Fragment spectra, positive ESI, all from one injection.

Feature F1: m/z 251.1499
195.113:100.0 (C10H15N2O2+ loss of C2H4N2);
194.127:7.4 (C10H16N3O+ loss of C2H3NO);
178.133:6.7 (C10H16N3+ loss of C2H3NO2);
167.117:24.8 (C9H15N2O+ loss of C3H4N2O);
125.071:14.2 (C6H9N2O+ loss of C6H10N2O);
110.071:32.8 (C5H8N3+ loss of C7H11NO2);
98.060:5.3 (C5H8NO+ loss of C7H11N3O)
ID: Ion C12H19N4O2+, likely [M+H]+ of C12H18N4O2; structure open. tR 31 s.
Candidates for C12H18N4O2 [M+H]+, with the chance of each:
  Cyclo(histidyl-leucyl), CC(C)CC1NC(=O)C(Cc2cnc[nH]2)NC1=O (0.37)
  none of these (0.63)

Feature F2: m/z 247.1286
231.131:8.9;
229.121:7.6;
216.029:7.3;
212.097:11.2;
203.131:9.4;
201.120:24.1;
200.106:9.1;
199.106:7.3 (C9H15N2O3+ loss of CH4O2);
198.113:6.9;
183.146:7.3;
183.108:12.2;
182.071:8.4;
181.097:100.0 (C9H13N2O2+ loss of CH6O3);
169.098:7.2;
166.108:9.4;
166.083:13.4;
159.063:10.5 (C7H11O4+ loss of C3H8N2O);
156.101:15.3 (C8H14NO2+ loss of C2H5NO3);
153.108:9.1;
153.080:6.8;
141.102:37.6 (C7H13N2O+ loss of C3H6O4);
136.058:13.1;
125.073:29.2;
125.033:7.3 (C5H5N2O2+ loss of C5H14O3);
120.072:7.5;
116.072:7.3;
113.106:32.9 (C6H13N2+ loss of C4H6O5);
110.070:18.0;
110.024:46.9 (C5H4NO2+ loss of C5H15NO3);
98.024:34.3 (C4H4NO2+ loss of C6H15NO3);
95.059:8.7 (C5H7N2+ loss of C5H12O5);
93.063:8.4;
91.052:11.2;
87.054:7.3 (C3H7N2O+ loss of C7H12O4);
86.096:20.6 (C5H12N+ loss of C5H7NO5);
84.079:7.3
ID: Tentative composition C10H19N2O5+. Likely class: Carboxylic acids and derivatives. tR 38 s.
Candidates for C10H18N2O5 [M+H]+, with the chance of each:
  Asp-Ile, CCC(C)C(NC(=O)C(N)CC(=O)O)C(=O)O (0.07)
  aspartylleucine, CC(C)CC(NC(=O)C(N)CC(=O)O)C(=O)O (0.05)
  Leu-Asp, CC(C)CC(N)C(=O)NC(CC(=O)O)C(=O)O (0.04)
  none of these (0.84)

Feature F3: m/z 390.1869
261.143:9.4 (C11H21N2O5+ loss of C5H7NO3);
259.089:87.5 (C10H15N2O6+ loss of C6H13NO2);
241.081:71.0 (C10H13N2O5+ loss of C6H15NO3);
227.101:27.8 (C10H15N2O4+ loss of C6H13NO4);
216.143:15.6;
215.140:100.0 (C10H19N2O3+ loss of C6H9NO5);
213.086:18.7 (C9H13N2O4+ loss of C7H15NO4);
209.089:14.6;
201.121:9.9 (C9H17N2O3+ loss of C7H11NO5);
200.148:10.0;
198.129:16.1;
197.128:36.9 (C10H17N2O2+ loss of C6H11NO6);
196.069:13.2;
189.115:10.3;
188.110:25.7;
187.107:89.5 (C8H15N2O3+);
175.122:9.5 (C11H15N2+);
174.130:30.7;
173.127:21.4 (C8H17N2O2+);
168.066:11.2;
152.057:38.0;
148.062:59.1;
148.041:11.4;
143.118:21.3 (C7H15N2O+);
141.064:10.4 (C6H9N2O2+);
132.100:18.4;
130.049:44.2 (C5H8NO3+);
129.106:17.3;
129.065:10.4 (C5H9N2O2+);
120.080:65.6 (C8H10N+);
110.064:11.7;
103.056:10.6;
102.055:31.7 (C4H8NO2+);
99.052:10.4;
86.095:55.6 (C5H12N+);
84.042:18.5
ID: Ion C16H28N3O8+, likely [M+H]+ of C16H27N3O8; structure open. A better scan would help confirm this. tR 38 s.

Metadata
Source: Staphylococcus aureus
MS platform: impact
Method: positive polarity, MS2
Strain: TCH1516
Medium: RPMI + 10% LB
Time: 1.5 h
Data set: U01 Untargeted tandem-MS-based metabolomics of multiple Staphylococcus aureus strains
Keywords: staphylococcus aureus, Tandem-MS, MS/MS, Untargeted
